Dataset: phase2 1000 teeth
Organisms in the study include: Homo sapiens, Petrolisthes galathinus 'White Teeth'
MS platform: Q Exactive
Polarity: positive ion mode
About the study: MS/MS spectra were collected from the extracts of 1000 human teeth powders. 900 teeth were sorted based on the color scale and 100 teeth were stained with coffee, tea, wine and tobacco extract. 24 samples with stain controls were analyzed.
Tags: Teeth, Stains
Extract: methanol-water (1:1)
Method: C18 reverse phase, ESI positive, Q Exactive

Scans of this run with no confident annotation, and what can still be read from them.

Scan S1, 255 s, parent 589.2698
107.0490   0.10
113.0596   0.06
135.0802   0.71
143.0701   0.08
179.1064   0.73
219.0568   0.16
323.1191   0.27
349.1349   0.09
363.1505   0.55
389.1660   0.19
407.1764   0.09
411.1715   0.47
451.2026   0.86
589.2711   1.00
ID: Fragments with one fitting formula: 143.0701 C7H11O3+, 113.0596 C6H9O2+, 107.0490 C7H7O+. Candidate ion formulas, none certain: C34H38FN2O6+ (score 0.47, explains 98%); C35H42O6P+ (score 0.11, explains 98%). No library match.

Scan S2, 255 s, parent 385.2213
81.0700   0.18 C6H9+
83.0856   0.26 C6H11+
87.0441   0.18 C4H7O2+
89.0597   0.31 C4H9O2+
109.1011   0.22 C8H13+
113.0596   1.00 C6H9O2+
123.1167   0.92 C9H15+
129.0544   0.41 C6H9O3+
133.0859   0.34 C6H13O3+
151.1116   0.78 C10H15O+
225.1482   0.21 C13H21O3+
235.1328   0.39 C14H19O3+
297.1685   0.20 C16H25O5+ (loss of C4H8O2)
385.2216   0.34 precursor
ID: Best ion formula, uncertain: C20H33O7+.

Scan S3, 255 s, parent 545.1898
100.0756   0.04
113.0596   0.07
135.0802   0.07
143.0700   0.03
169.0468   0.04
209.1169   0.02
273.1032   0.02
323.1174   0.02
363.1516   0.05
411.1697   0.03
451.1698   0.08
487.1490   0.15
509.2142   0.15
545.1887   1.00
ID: Losses from the precursor: HCl to 509.2142. Fragments with one fitting formula: 113.0596 C6H9O2+, 100.0756 C5H10NO+. No confident formula. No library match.

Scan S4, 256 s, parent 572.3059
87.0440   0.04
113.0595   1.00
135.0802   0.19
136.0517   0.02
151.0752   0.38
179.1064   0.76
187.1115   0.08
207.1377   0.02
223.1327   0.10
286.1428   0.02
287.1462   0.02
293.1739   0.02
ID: Candidate ion formulas, none certain: C28H46NO11+ (score 0.77, explains 97%). If right, neutral C28H42O11, [M+NH4]+. Under C28H46NO11+: fragment formulas: 223.1327 C13H19O3+, 187.1115 C13H15O+, 179.1064 C11H15O2+, 151.0752 C9H11O2+, 135.0802 C9H11O+, 113.0595 C6H9O2+, 87.0440 C4H7O2+. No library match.

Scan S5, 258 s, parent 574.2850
87.0441   0.03
113.0596   0.99 C6H9O2+
114.0629   0.03
133.0646   0.23 C9H9O+
135.0802   0.05 C9H11O+
151.0753   0.03
177.0909   1.00 C11H13O2+
179.1061   0.03
191.1064   0.03
205.0861   0.03
283.1535   0.04
295.1169   0.06 C15H19O6+
311.1483   0.26 C16H23O6+
383.1698   0.27 C19H27O8+
ID: Likely formula C27H40O12 ([M+NH4]+, ion C27H44NO12+). Class: Carboxylic acids and derivatives.

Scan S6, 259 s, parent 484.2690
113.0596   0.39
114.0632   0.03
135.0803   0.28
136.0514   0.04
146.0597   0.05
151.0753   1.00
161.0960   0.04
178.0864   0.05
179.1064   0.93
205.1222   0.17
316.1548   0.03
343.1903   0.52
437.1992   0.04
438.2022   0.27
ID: Candidate ion formulas, none certain: C28H38NO6+ (score 0.81, explains 91%). Under C28H38NO6+: fragments: 343.1903 C21H27O4+, 205.1222 C13H17O2+, 179.1064 C11H15O2+, 178.0864 C10H12NO2+, 161.0960 C11H13O+, 151.0753 C9H11O2+, 146.0597 C9H8NO+, 135.0803 C9H11O+, 113.0596 C6H9O2+. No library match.

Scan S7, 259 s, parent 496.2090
87.0440   0.07 C4H7O2+
113.0595   0.05 C6H9O2+
135.0802   0.16 C9H11O+
143.0701   1.00 C7H11O3+
169.0413   0.53 C9H10ClO+
173.0958   0.09 C12H13O+
191.1062   0.02
195.0569   0.03
207.0569   0.07 C12H12ClO+
209.1169   0.14 C12H17O3+
225.0674   0.03
243.0779   0.30 C12H16ClO3+
277.1430   0.03
461.1718   0.08 C25H30ClO6+ (loss of H2O + NH3)
ID: Best ion formula, uncertain: C25H35ClNO7+.
Chance of each structure for C25H31ClO7 [M+NH4]+: CC(=O)OCC(O)COc1ccc(C(C)(C)c2ccc(OCC(CCl)OC(C)=O)cc2)cc1 (in silico) (0.10) | none of these (0.90)

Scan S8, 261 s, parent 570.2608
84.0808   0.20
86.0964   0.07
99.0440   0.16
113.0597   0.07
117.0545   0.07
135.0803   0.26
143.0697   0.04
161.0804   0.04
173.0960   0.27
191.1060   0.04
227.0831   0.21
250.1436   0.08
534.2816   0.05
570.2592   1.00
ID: Fragments with one fitting formula: 135.0803 C9H11O+, 117.0545 C5H9O3+, 113.0597 C6H9O2+, 99.0440 C5H7O2+, 86.0964 C5H12N+, 84.0808 C5H10N+. Candidate ion formulas, none certain: C31H41NO7P+ (score 0.28, explains 96%). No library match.

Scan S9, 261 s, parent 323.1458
105.0334   0.03 C7H5O+
113.0596   0.11 C6H9O2+
114.0631   0.01
129.0911   0.02 C7H13O2+
135.0803   0.03 C9H11O+
149.0596   0.18 C9H9O2+
177.0911   0.02 C11H13O2+
191.1063   0.07 C12H15O2+
249.0579   0.03
267.1374   0.02
276.0868   0.01
277.0892   0.12
295.0999   0.05
323.1459   1.00 precursor
ID: Likely formula C15H24O6 ([M+Na]+, ion C15H24NaO6+). Another ion of the same compound would help confirm this.

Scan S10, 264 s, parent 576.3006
89.0596   0.08 C4H9O2+
107.0854   0.08 C8H11+
113.0595   1.00 C6H9O2+
133.0857   0.12 C6H13O3+
135.0802   0.16 C9H11O+
151.0963   0.06 C6H15O4+
163.0752   0.13 C10H11O2+
179.1064   0.13 C11H15O2+
207.1014   0.08 C12H15O3+
225.1119   0.61 C12H17O4+
253.1066   0.58 C13H17O5+
313.1636   0.09 C16H25O6+
341.1591   0.13 C17H25O7+
385.1852   0.13 C19H29O8+
ID: Likely formula C27H42O12 ([M+NH4]+, ion C27H46NO12+). Class: Carboxylic acids and derivatives.

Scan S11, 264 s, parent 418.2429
97.0648   0.15 C6H9O+
113.0596   1.00 C6H9O2+
119.0853   0.07 C9H11+
120.0889   0.06
127.0750   0.05 C7H11O2+
135.0801   0.10 C9H11O+
151.0751   0.19 C9H11O2+
155.1066   0.28 C9H15O2+
165.0911   0.05 C10H13O2+
185.0807   0.05 C9H13O4+
191.1066   0.07 C12H15O2+
225.1118   0.06 C12H17O4+
227.1279   0.07 C12H19O4+
253.1064   0.06
ID: Best ion formula, uncertain: C20H36NO8+.

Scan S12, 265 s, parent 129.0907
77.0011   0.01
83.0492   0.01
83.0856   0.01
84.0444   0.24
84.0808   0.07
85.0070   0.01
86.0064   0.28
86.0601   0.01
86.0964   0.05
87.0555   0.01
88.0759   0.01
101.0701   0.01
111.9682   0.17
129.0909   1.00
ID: Fragments with one fitting formula: 84.0808 C5H10N+, 84.0444 C4H6NO+, 83.0856 C6H11+. No confident formula. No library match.

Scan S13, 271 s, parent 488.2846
81.0699   0.03
109.0647   0.02
109.1011   0.06 C8H13+
113.0595   1.00 C6H9O2+
123.1166   0.17 C9H15+
129.0544   0.03
135.0802   0.02
151.1115   0.16 C10H15O+
207.1377   0.03
225.1483   0.15 C13H21O3+
235.1325   0.15 C14H19O3+
297.1687   0.05 C16H25O5+
453.2477   0.35 C24H37O8+ (loss of H2O + NH3)
471.2581   0.04 C24H39O9+ (loss of NH3)
ID: Likely formula C24H38O9 ([M+NH4]+, ion C24H42NO9+).

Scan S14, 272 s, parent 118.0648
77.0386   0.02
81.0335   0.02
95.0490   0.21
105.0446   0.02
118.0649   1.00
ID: Best ion formula, uncertain: C8H8N+.

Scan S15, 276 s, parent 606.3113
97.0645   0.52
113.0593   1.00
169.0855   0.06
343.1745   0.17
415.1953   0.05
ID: Candidate ion formulas, none certain: C28H48NO13+ (score 0.82, explains 100%). If right, neutral C28H44O13, [M+NH4]+. Under C28H48NO13+: fragments: 415.1953 C20H31O9+, 343.1745 C17H27O7+, 169.0855 C9H13O3+, 113.0593 C6H9O2+, 97.0645 C6H9O+. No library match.

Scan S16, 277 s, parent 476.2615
83.0856   0.27 C6H11+
87.0440   0.16 C4H7O2+
99.0440   0.41 C5H7O2+
113.0596   0.36 C6H9O2+
135.0802   0.59 C9H11O+
143.0701   1.00 C7H11O3+
157.0858   0.11 C8H13O3+
179.1065   0.72 C11H15O2+
185.0807   0.49 C9H13O4+
211.0963   0.12 C11H15O4+
223.1328   0.46 C13H19O3+
277.1431   0.16 C16H21O4+
310.1334   0.13
353.1957   0.12 C19H29O6+
ID: Likely formula C26H34O7 ([M+NH4]+, ion C26H38NO7+). Class: Benzene and substituted derivatives. This scan alone may not settle the call.
Chance of each structure for C26H34O7 [M+NH4]+: CC=CC(=O)OCC(O)COc1ccc(C(C)(C)c2ccc(OCC(O)COC)cc2)cc1 (0.10) | C=C(C)C(=O)OCC(O)COc1ccc(C(C)(C)c2ccc(OCC(O)COC)cc2)cc1 (in silico) (0.08) | none of these (0.82)

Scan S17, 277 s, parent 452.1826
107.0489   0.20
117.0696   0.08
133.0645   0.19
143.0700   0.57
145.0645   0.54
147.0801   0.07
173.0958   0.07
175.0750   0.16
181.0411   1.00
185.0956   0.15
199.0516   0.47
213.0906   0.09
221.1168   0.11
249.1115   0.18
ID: Fragments with one fitting formula: 117.0696 C9H9+. Candidate ion formulas, none certain: C22H31NO7P+ (score 0.29, explains 100%). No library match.

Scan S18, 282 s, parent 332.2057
87.0440   0.06 C4H7O2+
105.0333   0.09 C7H5O+
113.0595   1.00 C6H9O2+
127.0751   0.07 C7H11O2+
141.0908   0.46 C8H13O2+
149.0595   0.98 C9H9O2+
ID: Best ion formula, uncertain: C16H30NO6+. This scan alone may not settle the call.

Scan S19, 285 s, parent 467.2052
87.0440   0.07 C4H7O2+
107.0490   0.12 C7H7O+
117.0697   0.04
121.0646   0.03
133.0646   0.08 C9H9O+
143.0701   1.00 C7H11O3+
145.0646   0.52 C10H9O+
159.0803   0.10 C11H11O+
163.0751   0.03
171.0802   0.09 C12H11O+
185.0958   0.04
187.0751   0.05 C12H11O2+
231.1012   0.08 C14H15O3+
467.2037   0.04 precursor
ID: Best ion formula, uncertain: C27H31O7+.

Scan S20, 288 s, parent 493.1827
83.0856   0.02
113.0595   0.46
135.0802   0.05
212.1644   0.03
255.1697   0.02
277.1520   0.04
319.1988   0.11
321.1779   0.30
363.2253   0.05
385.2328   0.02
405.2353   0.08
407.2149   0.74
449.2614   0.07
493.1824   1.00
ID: Ion formula C26H30NaO8+; adduct and structure open. Another ion of the same compound would help confirm this.

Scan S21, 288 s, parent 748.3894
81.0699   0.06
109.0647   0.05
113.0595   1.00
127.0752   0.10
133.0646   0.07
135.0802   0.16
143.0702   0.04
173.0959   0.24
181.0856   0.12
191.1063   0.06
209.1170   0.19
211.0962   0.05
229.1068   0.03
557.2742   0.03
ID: Fragments with one fitting formula: 109.0647 C7H9O+, 81.0699 C6H9+. Candidate ion formulas, none certain: C39H58NO13+ (score 0.49, explains 100%). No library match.

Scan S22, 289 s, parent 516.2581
87.0439   0.04
113.0595   0.04
129.0543   0.88 C6H9O3+
135.0801   0.24 C9H11O+
143.0700   1.00 C7H11O3+
173.0958   0.38 C12H13O+
191.1062   0.11 C12H15O2+
197.0805   0.05 C10H13O4+
209.1169   0.19 C12H17O3+
263.1272   0.18 C15H19O4+
277.1426   0.13 C16H21O4+
ID: Tentatively C=CC(=O)OCC(O)COc1ccc(C(C)(C)c2ccc(OCC(O)COC(=O)C(=C)C)cc2)cc1 (C28H34O8, [M+NH4]+). Class: Benzene and substituted derivatives.
Chance of each structure for C28H34O8 [M+NH4]+: C=CC(=O)OCC(O)COc1ccc(C(C)(C)c2ccc(OCC(O)COC(=O)C(=C)C)cc2)cc1 (0.69) | C=CC(=O)OCC(O)COc1ccc(C(C)(C)c2ccc(OCC(O)COCC(=C)C=O)cc2)cc1 (0.04) | none of these (0.27)

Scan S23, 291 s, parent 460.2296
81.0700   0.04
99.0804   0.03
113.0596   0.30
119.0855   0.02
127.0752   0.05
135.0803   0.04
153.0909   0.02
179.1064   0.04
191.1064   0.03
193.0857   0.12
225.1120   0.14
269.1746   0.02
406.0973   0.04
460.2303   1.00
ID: Fragments with one fitting formula: 135.0803 C9H11O+, 127.0752 C7H11O2+, 119.0855 C9H11+, 113.0596 C6H9O2+, 99.0804 C6H11O+, 81.0700 C6H9+. Candidate ion formulas, none certain: C18H39NO10P+ (score 0.42, explains 92%). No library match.

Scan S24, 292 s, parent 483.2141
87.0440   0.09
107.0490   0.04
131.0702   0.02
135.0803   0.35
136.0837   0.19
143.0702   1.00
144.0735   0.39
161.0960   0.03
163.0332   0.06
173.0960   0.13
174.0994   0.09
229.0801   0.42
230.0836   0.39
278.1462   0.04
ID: Fragments with one fitting formula: 143.0702 C7H11O3+, 135.0803 C9H11O+, 87.0440 C4H7O2+. No confident formula. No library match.

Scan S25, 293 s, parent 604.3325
89.0597   0.17 C4H9O2+
113.0595   1.00 C6H9O2+
133.0858   0.18 C6H13O3+
135.0802   0.13 C9H11O+
143.0701   0.12 C7H11O3+
163.1115   0.18 C11H15O+
173.0959   0.20 C12H13O+
191.1064   0.85 C12H15O2+
211.0962   0.11 C11H15O4+
217.1223   0.13 C14H17O2+
219.1016   0.23 C13H15O3+
263.1273   0.12 C15H19O4+
281.1377   0.28 C15H21O5+
369.1904   0.46 C19H29O7+
ID: Best ion formula, uncertain: C29H50NO12+.

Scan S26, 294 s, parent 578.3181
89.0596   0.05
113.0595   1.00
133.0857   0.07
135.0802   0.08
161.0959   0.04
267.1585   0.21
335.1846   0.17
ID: No confident formula. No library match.

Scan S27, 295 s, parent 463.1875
87.0440   0.10 C4H7O2+
107.0490   0.10 C7H7O+
135.0802   0.80 C9H11O+
143.0701   1.00 C7H11O3+
161.0362   0.07 C7H10ClO2+
161.0959   0.05 C11H13O+
173.0959   0.17 C12H13O+
191.1063   0.02
227.0830   0.92 C12H16ClO2+
359.1404   0.02
ID: Best ion formula, uncertain: C25H32ClO6+. Another ion of the same compound would help confirm this.

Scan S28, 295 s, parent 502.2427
107.0490   0.21 C7H7O+
133.0647   0.30 C9H9O+
143.0702   1.00 C7H11O3+
145.0646   0.28 C10H9O+
147.0803   0.10 C10H11O+
159.0803   0.09 C11H11O+
173.0960   0.10 C12H13O+
175.0752   0.21 C11H11O2+
185.0959   0.20 C13H13O+
203.1064   0.10 C13H15O2+
213.0909   0.12 C14H13O2+
221.1171   0.12 C13H17O3+
231.1014   0.15 C14H15O3+
249.1118   0.13 C14H17O4+
ID: Tentatively C=C(C)C(=O)OCC(O)COc1ccc(Cc2ccc(OCC(O)COC(=O)C(=C)C)cc2)cc1 or a related isomer (C27H32O8, [M+NH4]+). Class: Benzene and substituted derivatives.
Chance of each structure for C27H32O8 [M+NH4]+: C=C(C)C(=O)OCC(O)COc1ccc(Cc2ccc(OCC(O)COC(=O)C(=C)C)cc2)cc1 (0.12) | C=C(C)C(=O)OCC(O)COc1ccccc1Cc1ccccc1OCC(O)COC(=O)C(=C)C (0.10) | none of these (0.78)

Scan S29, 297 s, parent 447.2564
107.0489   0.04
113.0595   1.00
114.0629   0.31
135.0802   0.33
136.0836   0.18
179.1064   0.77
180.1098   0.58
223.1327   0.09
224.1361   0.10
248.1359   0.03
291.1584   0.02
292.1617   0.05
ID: Likely formula C25H32O6 ([M+NH4]+, ion C25H36NO6+). Class: Benzene and substituted derivatives. What was isolated is the M+1 isotope of that ion.
